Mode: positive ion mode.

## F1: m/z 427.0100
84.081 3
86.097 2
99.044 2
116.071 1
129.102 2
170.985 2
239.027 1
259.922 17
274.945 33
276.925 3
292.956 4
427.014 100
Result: Fragments with one fitting formula: 129.102 C6H13N2O+, 99.044 C5H7O2+, 86.097 C5H12N+, 84.081 C5H10N+. Retention time: 128 s.

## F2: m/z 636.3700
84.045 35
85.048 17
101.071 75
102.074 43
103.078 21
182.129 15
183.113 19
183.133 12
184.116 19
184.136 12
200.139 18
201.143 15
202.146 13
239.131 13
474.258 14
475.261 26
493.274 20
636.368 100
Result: Fragments with one fitting formula: 101.071 C4H9N2O+, 84.045 C4H6NO+. Possible markers: 84.045 (glutamate or glutamine fragment). Retention time: 131 s.

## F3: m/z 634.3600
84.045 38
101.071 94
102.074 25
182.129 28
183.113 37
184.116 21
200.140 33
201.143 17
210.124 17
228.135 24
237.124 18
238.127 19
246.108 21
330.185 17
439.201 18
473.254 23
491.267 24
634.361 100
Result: Fragments with one fitting formula: 101.071 C4H9N2O+, 84.045 C4H6NO+. Possible markers: 84.045 (glutamate or glutamine fragment). Retention time: 131 s.

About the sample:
Source given for the study: environmental samples
Mass spectrometer: Q Exactive
Extract: solid-phase extraction (PPL)
Setting: coral reef, Moorea
Material: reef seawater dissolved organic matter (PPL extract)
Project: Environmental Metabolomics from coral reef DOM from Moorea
